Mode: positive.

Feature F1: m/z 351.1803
273.1498(100.0) (C17H21O3+ (loss of C2H6O3))
332.7375(76.6)
333.1717(71.1)
351.1838(65.9) (C19H27O6+ (precursor))
287.1655(61.6) (C18H23O3+ (loss of CH2O2 + H2O))
119.0858(61.1) (C9H11+)
259.1322(59.8)
231.1380(59.7) (C15H19O2+)
145.1013(59.5)
171.1168(59.1) (C13H15+)
105.0703(58.4) (C8H9+)
319.1559(58.3)
107.0859(57.6) (C8H11+)
245.1533(56.9) (C16H21O2+)
315.1601(56.3) (C19H23O4+ (loss of 2 H2O))
81.0705(55.6) (C6H9+)
157.1011(55.1) (C12H13+)
301.1452(54.9) (C18H21O4+ (loss of CH6O2))
255.1383(54.0) (C17H19O2+ (loss of C2H8O4))
227.1425(53.5)
159.1170(53.2) (C12H15+)
213.1279(53.0) (C15H17O+)
185.1326(52.4) (C14H17+)
333.2390(51.1)
93.0704(50.8) (C7H9+)
133.1012(50.3) (C10H13+)
109.0654(49.8) (C7H9O+)
291.1600(49.5) (C17H23O4+ (loss of C2H4O2))
95.0860(49.3) (C7H11+)
131.0860(48.2) (C10H11+)
203.1069(47.7) (C13H15O2+)
173.0962(47.2) (C12H13O+)
161.0963(45.9) (C11H13O+)
121.1015(42.7) (C9H13+)
199.1124(42.4) (C14H15O+)
155.1064(41.6) (C9H15O2+)
Assignment: Ion C19H27O6+, likely [M+H]+ of C19H26O6; structure open. Estimated probability 0.88. It comes off at 8.4 min.

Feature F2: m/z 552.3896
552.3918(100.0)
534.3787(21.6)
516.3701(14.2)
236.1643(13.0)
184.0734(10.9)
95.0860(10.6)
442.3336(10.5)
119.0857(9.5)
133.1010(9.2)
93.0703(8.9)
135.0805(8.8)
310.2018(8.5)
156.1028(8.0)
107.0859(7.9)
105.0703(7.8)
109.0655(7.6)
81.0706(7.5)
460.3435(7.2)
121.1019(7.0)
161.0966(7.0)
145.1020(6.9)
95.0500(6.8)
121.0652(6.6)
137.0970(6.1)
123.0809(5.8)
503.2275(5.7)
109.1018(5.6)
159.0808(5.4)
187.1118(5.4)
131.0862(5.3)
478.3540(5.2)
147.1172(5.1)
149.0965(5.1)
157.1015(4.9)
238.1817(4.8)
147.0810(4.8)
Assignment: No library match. No confident formula. Neutral losses: 2 H2O to 516.3701. Fragments with one fitting formula: 157.1015 C12H13+, 156.1028 C8H14NO2+, 149.0965 C10H13O+, 147.1172 C11H15+, 135.0805 C9H11O+, 131.0862 C10H11+, 123.0809 C8H11O+, 121.1019 C9H13+, 121.0652 C8H9O+, 119.0857 C9H11+, 109.1018 C8H13+, 109.0655 C7H9O+, 107.0859 C8H11+, 105.0703 C8H9+, 95.0860 C7H11+, 93.0703 C7H9+. It comes off at 8.5 min.

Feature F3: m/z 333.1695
333.1689(100.0) (C19H25O5+ (precursor))
315.1588(69.5)
315.1958(47.6)
273.1485(46.4) (C17H21O3+ (loss of C2H4O2))
255.1380(43.9) (C17H19O2+ (loss of C2H6O3))
287.1643(43.8) (C18H23O3+ (loss of CH2O2))
171.1168(43.4) (C13H15+)
297.1485(38.4) (C19H21O3+ (loss of 2 H2O))
157.1011(37.3) (C12H13+)
185.1324(37.1) (C14H17+)
269.1536(36.8) (C18H21O2+ (loss of CH2O2 + H2O))
107.0859(35.9) (C8H11+)
227.1430(35.4) (C16H19O+)
241.1221(34.9) (C16H17O2+ (loss of C3H8O3))
81.0705(32.9) (C6H9+)
301.1435(32.4) (C18H21O4+ (loss of CH4O))
213.1271(31.7) (C15H17O+)
119.0856(31.6) (C9H11+)
161.0961(31.1) (C11H13O+)
145.1011(31.0)
95.0860(30.4) (C7H11+)
227.1073(29.3) (C15H15O2+)
187.1114(28.5) (C13H15O+)
105.0703(28.0) (C8H9+)
159.1165(27.6) (C12H15+)
93.0704(26.6) (C7H9+)
133.1012(26.3) (C10H13+)
209.1326(26.3) (C16H17+)
199.1122(26.0) (C14H15O+)
147.0807(25.7) (C10H11O+)
185.0961(25.5) (C13H13O+)
213.0912(25.4) (C14H13O2+)
109.0653(25.2) (C7H9O+)
131.0856(25.2) (C10H11+)
203.1066(25.2) (C13H15O2+)
237.1284(24.6) (C17H17O+ (loss of C2H8O4))
Assignment: Composition C19H25O5+; not identified further. Estimated probability 1.00. It comes off at 8.5 min.

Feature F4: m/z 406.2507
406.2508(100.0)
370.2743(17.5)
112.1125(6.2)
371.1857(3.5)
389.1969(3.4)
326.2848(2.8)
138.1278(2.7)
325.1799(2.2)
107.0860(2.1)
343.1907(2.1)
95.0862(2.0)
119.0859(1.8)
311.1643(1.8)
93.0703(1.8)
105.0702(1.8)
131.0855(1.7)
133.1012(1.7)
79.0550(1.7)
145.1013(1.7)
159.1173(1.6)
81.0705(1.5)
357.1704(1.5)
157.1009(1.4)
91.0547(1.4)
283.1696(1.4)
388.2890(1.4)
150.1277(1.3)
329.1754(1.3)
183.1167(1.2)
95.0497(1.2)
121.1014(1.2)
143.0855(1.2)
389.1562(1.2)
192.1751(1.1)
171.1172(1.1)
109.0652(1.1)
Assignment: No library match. Ranked ion formulas (unconfirmed): C24H37ClNO2+ (72% of fragment height). Neutral losses: HCl to 370.2743, HPO3 to 326.2848. Fragments with one fitting formula: 171.1172 C13H15+, 159.1173 C12H15+, 150.1277 C10H16N+, 143.0855 C11H11+, 138.1278 C9H16N+, 133.1012 C10H13+, 131.0855 C10H11+, 121.1014 C9H13+, 119.0859 C9H11+, 112.1125 C7H14N+, 109.0652 C7H9O+, 107.0860 C8H11+, 105.0702 C8H9+, 95.0862 C7H11+, 95.0497 C6H7O+, 93.0703 C7H9+, 91.0547 C7H7+, 81.0705 C6H9+. It comes off at 8.6 min.

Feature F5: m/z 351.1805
235.1327(100.0) (C14H19O3+)
273.1490(63.4) (C17H21O3+ (loss of C2H6O3))
255.1384(50.6) (C17H19O2+ (loss of C2H8O4))
213.1273(49.3) (C15H17O+)
333.1693(47.7)
157.1012(43.0) (C12H13+)
81.0705(42.5) (C6H9+)
107.0858(42.1) (C8H11+)
301.1436(41.8) (C18H21O4+ (loss of CH6O2))
319.1540(40.3) (C18H23O5+ (loss of CH4O))
119.0858(40.1) (C9H11+)
245.1546(39.5) (C16H21O2+)
145.1011(39.3)
241.1225(38.8) (C16H17O2+)
187.1115(38.4) (C13H15O+)
171.1168(38.1) (C13H15+)
351.1828(37.6) (C19H27O6+ (precursor))
121.1015(37.5) (C9H13+)
133.1014(37.4) (C10H13+)
231.1380(37.4) (C15H19O2+)
161.0960(37.2) (C11H13O+)
259.1329(35.9) (C16H19O3+ (loss of C3H8O3))
291.1590(34.5) (C17H23O4+ (loss of C2H4O2))
175.1120(34.5) (C12H15O+)
93.0703(33.3) (C7H9+)
227.1431(33.1) (C16H19O+)
217.1218(32.6)
185.1321(32.3) (C14H17+)
159.1168(32.2) (C12H15+)
151.0755(31.7) (C9H11O2+)
105.0702(31.6) (C8H9+)
203.1062(31.5) (C13H15O2+)
147.1168(31.4) (C11H15+)
135.0804(31.0) (C9H11O+)
95.0861(30.9) (C7H11+)
332.7371(30.9)
Assignment: Ion C19H27O6+, likely [M+H]+ of C19H26O6; structure open. Estimated probability 0.86. It comes off at 8.6 min.

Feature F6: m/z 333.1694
333.1695(100.0) (C19H25O5+ (precursor))
315.1961(55.4)
315.1593(52.6) (C19H23O4+ (loss of H2O))
273.1490(50.8) (C17H21O3+ (loss of C2H4O2))
255.1380(46.1) (C17H19O2+ (loss of C2H6O3))
171.1169(43.1) (C13H15+)
301.1439(42.4) (C18H21O4+ (loss of CH4O))
145.1015(39.8)
213.1277(39.7) (C15H17O+)
119.0857(39.0) (C9H11+)
287.1644(38.7) (C18H23O3+ (loss of CH2O2))
241.1228(37.2) (C16H17O2+ (loss of C3H8O3))
269.1542(36.3) (C18H21O2+ (loss of CH2O2 + H2O))
157.1010(35.9) (C12H13+)
107.0859(35.4) (C8H11+)
109.0651(34.6) (C7H9O+)
99.0445(34.3) (C5H7O2+)
227.1428(34.2) (C16H19O+)
149.0961(32.7) (C10H13O+)
161.0962(32.5) (C11H13O+)
135.0804(32.4) (C9H11O+)
199.1119(32.2) (C14H15O+)
185.1324(31.5) (C14H17+)
93.0704(31.1) (C7H9+)
133.1014(30.9) (C10H13+)
173.0963(30.8) (C12H13O+)
273.1124(29.4) (C16H17O4+ (loss of C3H8O))
231.1379(29.1) (C15H19O2+)
143.0855(28.5) (C11H11+)
159.1169(27.9) (C12H15+)
95.0859(27.6) (C7H11+)
217.1219(27.6)
227.1069(27.6) (C15H15O2+)
189.0911(27.5) (C12H13O2+)
81.0706(27.1) (C6H9+)
131.0858(26.9) (C10H11+)
Assignment: Composition C19H25O5+; not identified further. Estimated probability 1.00. It comes off at 8.7 min.

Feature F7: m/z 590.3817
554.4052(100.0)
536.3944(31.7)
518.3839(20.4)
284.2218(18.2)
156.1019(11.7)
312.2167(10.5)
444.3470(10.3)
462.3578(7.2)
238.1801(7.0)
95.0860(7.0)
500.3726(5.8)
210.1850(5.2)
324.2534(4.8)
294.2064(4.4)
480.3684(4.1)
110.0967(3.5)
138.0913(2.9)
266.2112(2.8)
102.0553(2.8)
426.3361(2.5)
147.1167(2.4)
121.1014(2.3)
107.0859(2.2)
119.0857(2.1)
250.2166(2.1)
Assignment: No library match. No confident formula. Fragments with one fitting formula: 156.1019 C8H14NO2+, 95.0860 C7H11+. It comes off at 8.7 min.

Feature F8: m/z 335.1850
303.1585(100.0)
335.1853(84.0) (C19H27O5+ (precursor))
257.1534(29.0) (C17H21O2+ (loss of C2H6O3))
317.1750(28.9) (C19H25O4+ (loss of H2O))
215.1428(19.1) (C15H19O+)
229.1220(18.6) (C15H17O2+)
171.1167(18.5) (C13H15+)
145.1016(18.2)
215.1070(17.9) (C14H15O2+)
119.0859(17.8) (C9H11+)
275.1645(17.8) (C17H23O3+ (loss of C2H4O2))
243.1384(17.7) (C16H19O2+ (loss of C3H8O3))
197.1321(17.3) (C15H17+)
201.1274(17.3) (C14H17O+)
157.1013(17.2) (C12H13+)
285.1489(17.0) (C18H21O3+ (loss of CH6O2))
173.0963(16.7) (C12H13O+)
109.0651(16.4) (C7H9O+)
187.1116(16.3) (C13H15O+)
247.0954(16.2)
173.1326(15.8) (C13H17+)
121.1013(15.7) (C9H13+)
289.1803(15.7) (C18H25O3+ (loss of CH2O2))
107.0858(15.3) (C8H11+)
159.1170(15.0) (C12H15+)
271.1697(15.0) (C18H23O2+ (loss of CH2O2 + H2O))
133.1012(14.4) (C10H13+)
201.0911(14.3) (C13H13O2+)
239.1435(14.3) (C17H19O+ (loss of C2H8O4))
95.0861(13.8) (C7H11+)
257.1172(13.7) (C16H17O3+ (loss of C3H10O2))
299.1645(13.6) (C19H23O3+ (loss of 2 H2O))
161.0959(13.5) (C11H13O+)
229.1583(12.9)
177.0913(12.8) (C11H13O2+)
93.0705(12.5) (C7H9+)
Assignment: Composition C19H27O5+; not identified further. Estimated probability 1.00. It comes off at 8.7 min.

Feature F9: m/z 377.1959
377.1964(100.0) (C21H29O6+ (precursor))
299.1647(82.6) (C19H23O3+ (loss of C2H6O3))
359.1850(63.6)
281.1540(51.3) (C19H21O2+ (loss of C2H8O4))
157.1008(50.4) (C12H13+)
107.0858(50.0) (C8H11+)
299.1281(50.0) (C18H19O4+ (loss of C3H10O2))
345.1700(48.8) (C20H25O5+ (loss of CH4O))
109.0651(45.4) (C7H9O+)
119.0858(45.4) (C9H11+)
145.1012(41.5)
317.1750(41.4) (C19H25O4+ (loss of C2H4O2))
225.1278(41.3) (C16H17O+)
95.0859(40.5) (C7H11+)
171.1165(40.1) (C13H15+)
173.0961(40.1) (C12H13O+)
187.1121(39.7) (C13H15O+)
239.1430(39.0) (C17H19O+)
285.1491(37.6) (C18H21O3+ (loss of C3H8O3))
271.1687(37.3)
93.0704(37.1) (C7H9+)
331.1909(36.8) (C20H27O4+ (loss of CH2O2))
135.0803(36.4) (C9H11O+)
133.1013(35.7) (C10H13+)
121.1014(35.6) (C9H13+)
257.1538(35.1) (C17H21O2+)
267.1389(34.9) (C18H19O2+)
183.1166(34.5) (C14H15+)
211.1119(34.5) (C15H15O+)
253.1589(34.3) (C18H21O+)
161.0965(33.9) (C11H13O+)
243.1377(33.2) (C16H19O2+)
105.0700(33.0) (C8H9+)
95.0498(32.0) (C6H7O+)
147.0808(31.8) (C10H11O+)
159.1167(31.3) (C12H15+)
Assignment: Ion C21H29O6+, likely [M+H]+ of C21H28O6; structure open. Estimated probability 0.87. It comes off at 8.8 min.

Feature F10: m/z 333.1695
333.1691(100.0) (C19H25O5+ (precursor))
315.1957(68.0)
159.1168(65.3) (C12H15+)
315.1588(61.9)
301.1436(60.2) (C18H21O4+ (loss of CH4O))
145.1010(58.6)
273.1487(54.5) (C17H21O3+ (loss of C2H4O2))
107.0858(50.3) (C8H11+)
255.1381(48.0) (C17H19O2+ (loss of C2H6O3))
213.1270(47.1) (C15H17O+)
157.1012(47.1) (C12H13+)
241.1221(46.3) (C16H17O2+ (loss of C3H8O3))
109.1014(43.1) (C8H13+)
287.1645(42.4) (C18H23O3+ (loss of CH2O2))
119.0855(41.5) (C9H11+)
95.0860(41.2) (C7H11+)
227.1427(41.0) (C16H19O+)
185.1324(40.9) (C14H17+)
171.1166(39.6) (C13H15+)
93.0702(37.9) (C7H9+)
133.1013(37.8) (C10H13+)
121.1014(37.2) (C9H13+)
287.2004(37.1)
135.0804(33.6) (C9H11O+)
131.0854(32.6) (C10H11+)
297.1852(32.4)
105.0702(32.2) (C8H9+)
231.1375(31.9)
95.0496(31.2) (C6H7O+)
143.0855(30.9) (C11H11+)
109.0651(30.8) (C7H9O+)
161.0958(30.5) (C11H13O+)
199.1115(30.4) (C14H15O+)
269.1538(29.3) (C18H21O2+ (loss of CH2O2 + H2O))
185.0962(28.7) (C13H13O+)
81.0704(27.7) (C6H9+)
Assignment: Composition C19H25O5+; not identified further. Estimated probability 1.00. It comes off at 8.8 min.

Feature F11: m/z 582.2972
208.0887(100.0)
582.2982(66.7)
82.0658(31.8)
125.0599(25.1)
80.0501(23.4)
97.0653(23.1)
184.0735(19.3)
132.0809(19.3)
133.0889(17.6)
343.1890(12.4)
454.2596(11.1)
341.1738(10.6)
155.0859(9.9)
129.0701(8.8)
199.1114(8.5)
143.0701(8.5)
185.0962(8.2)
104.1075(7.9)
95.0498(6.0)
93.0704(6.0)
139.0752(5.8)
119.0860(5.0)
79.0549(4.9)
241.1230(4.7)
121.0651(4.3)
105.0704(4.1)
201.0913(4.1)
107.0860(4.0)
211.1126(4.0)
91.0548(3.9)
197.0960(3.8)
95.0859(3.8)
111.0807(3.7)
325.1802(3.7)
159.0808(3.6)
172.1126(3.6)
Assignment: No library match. No confident formula. Fragments with one fitting formula: 155.0859 C12H11+, 132.0809 C9H10N+, 129.0701 C10H9+, 125.0599 C7H9O2+, 119.0860 C9H11+, 104.1075 C5H14NO+, 97.0653 C6H9O+, 95.0498 C6H7O+, 93.0704 C7H9+, 82.0658 C5H8N+, 80.0501 C5H6N+. It comes off at 8.9 min.

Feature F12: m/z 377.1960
377.1963(100.0) (C21H29O6+ (precursor))
299.1644(62.5) (C19H23O3+ (loss of C2H6O3))
359.1859(57.0) (C21H27O5+ (loss of H2O))
345.1677(54.8)
119.0856(50.0) (C9H11+)
157.1015(44.7) (C12H13+)
327.1596(43.5) (C20H23O4+ (loss of CH6O2))
133.1012(40.6) (C10H13+)
281.1542(40.4) (C19H21O2+ (loss of C2H8O4))
105.0703(39.8) (C8H9+)
107.0858(38.9) (C8H11+)
239.1431(38.0) (C17H19O+)
81.0705(37.5) (C6H9+)
225.1280(36.4) (C16H17O+)
109.0652(35.8) (C7H9O+)
145.1012(35.4)
215.1068(34.8) (C14H15O2+)
197.1318(34.7)
171.1167(34.3) (C13H15+)
317.1755(34.2) (C19H25O4+ (loss of C2H4O2))
95.0860(34.1) (C7H11+)
123.0806(33.2) (C8H11O+)
187.1119(32.4) (C13H15O+)
131.0857(32.3) (C10H11+)
159.1171(30.4) (C12H15+)
229.1224(30.4) (C15H17O2+)
341.1750(30.4) (C21H25O4+ (loss of 2 H2O))
161.0958(30.2) (C11H13O+)
135.0806(30.2) (C9H11O+)
121.1013(30.0) (C9H13+)
267.1390(29.6) (C18H19O2+)
173.0963(28.7) (C12H13O+)
313.1806(28.4) (C20H25O3+ (loss of CH2O2 + H2O))
257.1535(28.4) (C17H21O2+)
183.1172(27.9) (C14H15+)
149.0963(27.9) (C10H13O+)
Assignment: Ion C21H29O6+, likely [M+H]+ of C21H28O6; structure open. Class: Prenol lipids. Estimated probability 0.86. It comes off at 9.0 min.

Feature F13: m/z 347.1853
347.1873(100.0) (C20H27O5+ (precursor))
329.1746(65.6)
301.1803(47.5) (C19H25O3+ (loss of CH2O2))
157.1012(40.3) (C12H13+)
119.0857(38.3) (C9H11+)
287.1644(38.2) (C18H23O3+ (loss of C2H4O2))
173.0963(37.1) (C12H13O+)
269.1525(37.1)
145.1011(36.8)
283.1695(36.7) (C19H23O2+ (loss of CH2O2 + H2O))
311.1634(36.2)
315.1589(34.8)
93.0703(33.8) (C7H9+)
227.1071(31.4) (C15H15O2+)
107.0858(31.2) (C8H11+)
255.1375(31.1)
81.0704(29.9) (C6H9+)
131.0859(29.5) (C10H11+)
171.1168(29.2) (C13H15+)
159.1169(29.0) (C12H15+)
241.1229(28.8) (C16H17O2+)
133.1012(28.3) (C10H13+)
159.0806(28.0) (C11H11O+)
105.0701(27.9) (C8H9+)
109.0650(27.6) (C7H9O+)
185.0957(26.8) (C13H13O+)
287.1285(26.7) (C17H19O4+ (loss of C3H8O))
213.1269(26.4)
121.1016(26.3) (C9H13+)
205.0858(26.2) (C12H13O3+)
175.1121(25.9) (C12H15O+)
199.1121(25.8) (C14H15O+)
149.0962(25.6) (C10H13O+)
241.1587(25.5) (C17H21O+)
95.0860(25.4) (C7H11+)
177.0907(25.0) (C11H13O2+)
Assignment: Composition C20H27O5+; not identified further. Estimated probability 1.00. It comes off at 9.0 min.

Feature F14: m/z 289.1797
289.1795(100.0) (C18H25O3+ (precursor))
149.0597(92.6) (C9H9O2+)
271.1690(60.5) (C18H23O2+ (loss of H2O))
191.1066(28.9) (C12H15O2+ (loss of C6H10O))
149.0960(15.0) (C10H13O+)
121.1014(13.9) (C9H13+)
189.1273(12.0) (C13H17O+)
177.0910(11.6) (C11H13O2+)
229.1584(9.7) (C16H21O+ (loss of C2H4O2))
151.0753(8.7) (C9H11O2+)
192.1143(8.3)
109.0651(8.3) (C7H9O+)
147.0804(7.6) (C10H11O+)
213.1273(7.2) (C15H17O+ (loss of C3H8O2))
173.0961(7.0) (C12H13O+)
187.1116(7.0) (C13H15O+)
93.0704(5.9) (C7H9+)
121.0650(5.6) (C8H9O+)
145.1011(5.3)
107.0858(5.2) (C8H11+)
229.1229(5.1) (C15H17O2+ (loss of C3H8O))
135.0804(4.5) (C9H11O+)
159.1169(4.2) (C12H15+)
215.1065(4.1) (C14H15O2+ (loss of C4H10O))
211.1116(3.8) (C15H15O+ (loss of C3H10O2))
171.1168(3.7) (C13H15+)
173.1326(3.6)
95.0496(3.4)
91.0547(3.4)
161.0960(3.4)
123.0807(3.2)
201.1269(3.1)
95.0860(3.1)
119.0856(3.1)
185.1324(3.0)
105.0702(3.0)
Assignment: Ion C18H25O3+, likely [M+H]+ of C18H24O3; structure open. Estimated probability 0.90. It comes off at 9.0 min.

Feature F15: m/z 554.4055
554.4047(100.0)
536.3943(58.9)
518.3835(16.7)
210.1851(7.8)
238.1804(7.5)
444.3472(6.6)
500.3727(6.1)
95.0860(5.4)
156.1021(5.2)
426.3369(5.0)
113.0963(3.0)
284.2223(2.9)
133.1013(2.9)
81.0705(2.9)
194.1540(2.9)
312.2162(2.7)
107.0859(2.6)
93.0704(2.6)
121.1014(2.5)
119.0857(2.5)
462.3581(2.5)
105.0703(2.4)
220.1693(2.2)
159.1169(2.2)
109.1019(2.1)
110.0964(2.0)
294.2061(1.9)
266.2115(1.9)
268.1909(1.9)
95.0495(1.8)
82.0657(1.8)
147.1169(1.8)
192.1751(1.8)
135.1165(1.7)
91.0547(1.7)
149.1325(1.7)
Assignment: Ion C31H56NO7+, likely [M+H]+ of C31H55NO7; structure open. It comes off at 9.0 min.

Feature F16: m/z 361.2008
312.1887(100.0)
361.2008(52.3) (C21H29O5+ (precursor))
294.1780(34.1)
135.1170(33.5) (C10H15+)
136.1201(28.9)
107.0858(26.0) (C8H11+)
81.0705(26.0) (C6H9+)
343.1909(24.4) (C21H27O4+ (loss of H2O))
93.0704(22.9) (C7H9+)
119.0856(22.8) (C9H11+)
283.1375(20.1)
283.1643(19.7)
329.1754(18.3) (C20H25O4+ (loss of CH4O))
109.0651(17.9) (C7H9O+)
133.1011(17.8) (C10H13+)
113.0601(17.1) (C6H9O2+)
269.1542(17.0) (C18H21O2+ (loss of C3H8O3))
199.1119(16.8) (C14H15O+)
95.0860(16.8) (C7H11+)
157.1010(16.7) (C12H13+)
266.1836(16.2)
83.0498(15.9) (C5H7O+)
255.1375(15.6)
301.1803(15.6) (C19H25O3+ (loss of C2H4O2))
105.0703(15.4) (C8H9+)
121.1015(15.1) (C9H13+)
109.1015(14.9) (C8H13+)
241.1583(14.7)
241.1227(14.7) (C16H17O2+)
248.1732(14.6)
135.0804(14.5) (C9H11O+)
131.0856(14.4) (C10H11+)
147.0807(14.3) (C10H11O+)
171.1170(14.2) (C13H15+)
325.1800(14.1) (C21H25O3+ (loss of 2 H2O))
187.1115(14.0) (C13H15O+)
Assignment: Best ion formula, uncertain: C21H29O5+. Estimated probability 0.79. It comes off at 9.1 min.

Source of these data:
Source given for the study: environmental samples
Instrument: Q Exactive
Preparation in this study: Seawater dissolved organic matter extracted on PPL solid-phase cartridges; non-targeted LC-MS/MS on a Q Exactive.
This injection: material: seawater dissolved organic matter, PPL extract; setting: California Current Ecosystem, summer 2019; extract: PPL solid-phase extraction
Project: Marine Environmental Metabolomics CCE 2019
